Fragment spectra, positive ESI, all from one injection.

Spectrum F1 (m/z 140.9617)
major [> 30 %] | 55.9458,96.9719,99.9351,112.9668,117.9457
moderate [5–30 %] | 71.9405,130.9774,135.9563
Likely inorganic or metal-containing ion. (p = 0.80). Eluted at 15 s.

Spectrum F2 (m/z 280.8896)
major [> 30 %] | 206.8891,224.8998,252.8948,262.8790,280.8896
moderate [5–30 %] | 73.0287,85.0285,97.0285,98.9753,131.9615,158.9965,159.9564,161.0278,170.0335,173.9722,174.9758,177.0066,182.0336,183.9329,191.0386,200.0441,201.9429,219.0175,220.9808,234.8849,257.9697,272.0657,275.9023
Tentative composition C9H3ClKO2S2+. Eluted at 16 s.

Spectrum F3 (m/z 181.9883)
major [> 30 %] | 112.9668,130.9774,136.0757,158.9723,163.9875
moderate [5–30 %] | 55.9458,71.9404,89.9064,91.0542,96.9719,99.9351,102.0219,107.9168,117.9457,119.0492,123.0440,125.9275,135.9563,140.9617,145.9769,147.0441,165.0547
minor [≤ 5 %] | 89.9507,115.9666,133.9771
Likely inorganic or metal-containing ion. A better scan would help confirm this. (p = 0.78). Eluted at 17 s.

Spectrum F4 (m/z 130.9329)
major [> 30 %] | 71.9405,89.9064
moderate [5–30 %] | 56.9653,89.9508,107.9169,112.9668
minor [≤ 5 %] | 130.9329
Likely inorganic or metal-containing ion. (p = 0.80). Eluted at 17 s.

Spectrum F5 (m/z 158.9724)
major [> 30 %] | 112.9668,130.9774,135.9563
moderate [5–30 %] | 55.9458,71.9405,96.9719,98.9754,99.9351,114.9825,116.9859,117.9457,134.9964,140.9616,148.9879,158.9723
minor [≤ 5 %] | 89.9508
Likely inorganic or metal-containing ion. (p = 0.80). Eluted at 17 s.

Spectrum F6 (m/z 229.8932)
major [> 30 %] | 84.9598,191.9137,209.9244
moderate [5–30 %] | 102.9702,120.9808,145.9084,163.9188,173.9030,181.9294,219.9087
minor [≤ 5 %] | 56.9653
Likely inorganic or metal-containing ion. (p = 0.80). Eluted at 18 s.

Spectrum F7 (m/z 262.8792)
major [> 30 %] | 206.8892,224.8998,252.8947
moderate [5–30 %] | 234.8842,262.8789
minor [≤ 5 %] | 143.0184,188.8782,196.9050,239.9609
Likely inorganic or metal-containing ion. (p = 0.80). Eluted at 18 s.

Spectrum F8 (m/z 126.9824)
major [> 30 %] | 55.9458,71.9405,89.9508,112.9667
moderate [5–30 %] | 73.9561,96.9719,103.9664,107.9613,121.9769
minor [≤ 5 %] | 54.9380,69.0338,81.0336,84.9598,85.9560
Likely inorganic or metal-containing ion. (p = 0.65). Eluted at 19 s.

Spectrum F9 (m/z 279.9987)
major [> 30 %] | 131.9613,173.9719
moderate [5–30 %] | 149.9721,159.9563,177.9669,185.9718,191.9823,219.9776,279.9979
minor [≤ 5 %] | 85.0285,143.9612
Likely inorganic or metal-containing ion. (p = 0.65). Eluted at 19 s.

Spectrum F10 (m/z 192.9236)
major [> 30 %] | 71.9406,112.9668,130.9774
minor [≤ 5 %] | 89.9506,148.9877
Likely inorganic or metal-containing ion. (p = 0.65). Eluted at 21 s.

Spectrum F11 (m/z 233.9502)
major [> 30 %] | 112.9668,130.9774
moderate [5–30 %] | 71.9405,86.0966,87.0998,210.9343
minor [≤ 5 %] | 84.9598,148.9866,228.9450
Likely inorganic or metal-containing ion. (p = 0.65). Eluted at 22 s.

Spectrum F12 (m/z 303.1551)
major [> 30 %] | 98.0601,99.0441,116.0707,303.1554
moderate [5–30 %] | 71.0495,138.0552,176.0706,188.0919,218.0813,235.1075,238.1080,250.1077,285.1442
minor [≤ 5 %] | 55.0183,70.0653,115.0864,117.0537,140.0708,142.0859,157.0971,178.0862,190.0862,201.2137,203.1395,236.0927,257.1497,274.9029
[M+H]+ of C13H22N2O6; best candidate, uncertain: Mycosporine glutaminol, COC1=C(NC(CO)CCC(N)=O)CC(O)(CO)CC1=O. Class: Carboxylic acids and derivatives. (p = 0.63). Eluted at 23 s.
Ranked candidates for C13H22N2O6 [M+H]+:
  Mycosporine glutaminol, COC1=C(NC(CO)CCC(N)=O)CC(O)(CO)CC1=O (0.63)
  Mycosporine-ornithine, COC1=C(NCCCC(N)C(=O)O)CC(O)(CO)CC1=O (0.07)
  something else (0.30)
Annotated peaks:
  303.1554: precursor
  285.1442: C13H21N2O5+ (loss of H2O)
  250.1077: C13H16NO4+ (loss of 2 H2O + NH3)
  238.1080: C12H16NO4+ (loss of CH7NO2)
  236.0927: C12H14NO4+ (loss of CH9NO2)
  235.1075: C12H15N2O3+ (loss of CH8O3)
  218.0813: C12H12NO3+ (loss of CH11NO3)
  203.1395: C9H19N2O3+
  190.0862: C11H12NO2+
  188.0919: C8H14NO4+
  178.0862: C10H12NO2+
  176.0706: C10H10NO2+
  157.0971: C7H13N2O2+
  142.0859: C7H12NO2+
  140.0708: C7H10NO2+
  138.0552: C7H8NO2+
  116.0707: C5H10NO2+
  115.0864: C5H11N2O+
  99.0441: C5H7O2+
  98.0601: C5H8NO+
  71.0495: C4H7O+
  70.0653: C4H8N+

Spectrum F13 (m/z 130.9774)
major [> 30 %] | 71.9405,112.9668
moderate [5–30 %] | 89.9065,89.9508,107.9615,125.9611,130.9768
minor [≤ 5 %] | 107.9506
Likely inorganic or metal-containing ion. (p = 0.80). Eluted at 26 s.

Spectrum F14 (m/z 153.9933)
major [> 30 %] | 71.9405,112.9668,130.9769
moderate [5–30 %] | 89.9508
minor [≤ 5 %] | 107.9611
Likely inorganic or metal-containing ion. (p = 0.80). Eluted at 27 s.

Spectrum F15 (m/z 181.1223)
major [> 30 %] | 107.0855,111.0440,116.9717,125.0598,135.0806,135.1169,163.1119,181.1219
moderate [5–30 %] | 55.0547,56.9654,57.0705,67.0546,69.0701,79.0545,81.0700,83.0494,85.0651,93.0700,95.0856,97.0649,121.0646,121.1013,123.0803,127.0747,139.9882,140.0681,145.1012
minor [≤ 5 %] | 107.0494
Ion C11H17O2+, likely [M+H]+ of C11H16O2; structure open. (p = 0.84). Eluted at 276 s.
Annotated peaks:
  181.1219: precursor
  163.1119: C11H15O+ (loss of H2O)
  145.1012: C11H13+ (loss of 2 H2O)
  135.1169: C10H15+ (loss of CH2O2)
  135.0806: C9H11O+ (loss of C2H6O)
  127.0747: C7H11O2+ (loss of C4H6)
  125.0598: C7H9O2+ (loss of C4H8)
  123.0803: C8H11O+ (loss of C3H6O)
  121.1013: C9H13+ (loss of C2H4O2)
  121.0646: C8H9O+ (loss of C3H8O)
  111.0440: C6H7O2+ (loss of C5H10)
  107.0855: C8H11+ (loss of C3H6O2)
  107.0494: C7H7O+ (loss of C4H10O)
  97.0649: C6H9O+ (loss of C5H8O)
  95.0856: C7H11+ (loss of C4H6O2)
  93.0700: C7H9+ (loss of C4H8O2)
  85.0651: C5H9O+ (loss of C6H8O)
  83.0494: C5H7O+ (loss of C6H10O)
  81.0700: C6H9+
  79.0545: C6H7+
  69.0701: C5H9+
  67.0546: C5H7+
  57.0705: C4H9+
  55.0547: C4H7+

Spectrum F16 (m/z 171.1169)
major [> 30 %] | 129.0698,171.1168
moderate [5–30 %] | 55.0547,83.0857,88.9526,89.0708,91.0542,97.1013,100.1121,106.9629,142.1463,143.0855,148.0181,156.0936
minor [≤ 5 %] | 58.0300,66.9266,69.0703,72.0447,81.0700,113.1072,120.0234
Tentative composition C13H15+. (p = 0.79). Eluted at 296 s.
Annotated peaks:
  171.1168: precursor
  156.0936: C12H12+•
  143.0855: C11H11+ (loss of C2H4)
  129.0698: C10H9+ (loss of C3H6)
  91.0542: C7H7+ (loss of C6H8)
  83.0857: C6H11+ (loss of C7H4)
  81.0700: C6H9+ (loss of C7H6)
  69.0703: C5H9+
  55.0547: C4H7+

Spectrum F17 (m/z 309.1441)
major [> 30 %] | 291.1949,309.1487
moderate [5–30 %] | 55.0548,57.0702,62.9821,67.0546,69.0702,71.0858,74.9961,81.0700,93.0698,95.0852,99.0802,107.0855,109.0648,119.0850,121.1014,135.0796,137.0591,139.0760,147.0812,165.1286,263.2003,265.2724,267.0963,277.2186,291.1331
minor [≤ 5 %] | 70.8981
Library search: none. No confident formula. Mass differences fit H2O to 291.1331, C3H6 to 267.0963. By mass alone: 121.1014 C9H13+, 109.0648 C7H9O+, 107.0855 C8H11+, 99.0802 C6H11O+, 95.0852 C7H11+, 93.0698 C7H9+, 81.0700 C6H9+, 71.0858 C5H11+, 69.0702 C5H9+, 67.0546 C5H7+, 57.0702 C4H9+. Eluted at 310 s.

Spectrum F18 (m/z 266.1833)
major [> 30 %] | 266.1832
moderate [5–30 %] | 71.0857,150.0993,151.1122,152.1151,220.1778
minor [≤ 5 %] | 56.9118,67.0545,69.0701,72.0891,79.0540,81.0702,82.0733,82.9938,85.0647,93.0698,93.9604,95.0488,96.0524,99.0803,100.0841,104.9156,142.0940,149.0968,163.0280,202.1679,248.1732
Tentative composition C16H25O3+. What was isolated is the M+1 isotope of that ion. Eluted at 317 s.

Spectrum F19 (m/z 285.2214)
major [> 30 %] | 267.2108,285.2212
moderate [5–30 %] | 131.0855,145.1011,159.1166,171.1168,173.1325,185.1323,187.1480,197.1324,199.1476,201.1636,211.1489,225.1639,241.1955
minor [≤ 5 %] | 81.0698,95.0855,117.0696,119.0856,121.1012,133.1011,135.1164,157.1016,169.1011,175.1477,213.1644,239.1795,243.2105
Tentatively the lipid FA 20:5 (C20H30O2, [M+H-H2O]+). (p = 0.63). Eluted at 383 s.
Annotated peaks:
  285.2212: precursor
  267.2108: C20H27+ (loss of H2O)
  243.2105: C18H27+ (loss of C2H2O)
  241.1955: C18H25+ (loss of C2H4O)
  239.1795: C18H23+ (loss of C2H6O)
  225.1639: C17H21+ (loss of C3H8O)
  213.1644: C16H21+ (loss of C4H8O)
  211.1489: C16H19+ (loss of C4H10O)
  201.1636: C15H21+ (loss of C5H8O)
  199.1476: C15H19+ (loss of C5H10O)
  197.1324: C15H17+ (loss of C5H12O)
  187.1480: C14H19+ (loss of C6H10O)
  185.1323: C14H17+
  175.1477: C13H19+
  173.1325: C13H17+
  171.1168: C13H15+
  169.1011: C13H13+
  159.1166: C12H15+
  157.1016: C12H13+
  145.1011: C11H13+
  135.1164: C10H15+
  133.1011: C10H13+
  131.0855: C10H11+
  121.1012: C9H13+
  119.0856: C9H11+
  117.0696: C9H9+
  95.0855: C7H11+
  81.0698: C6H9+

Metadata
Source given for the study: environmental samples
Mass spectrometer: Q Exactive
Method: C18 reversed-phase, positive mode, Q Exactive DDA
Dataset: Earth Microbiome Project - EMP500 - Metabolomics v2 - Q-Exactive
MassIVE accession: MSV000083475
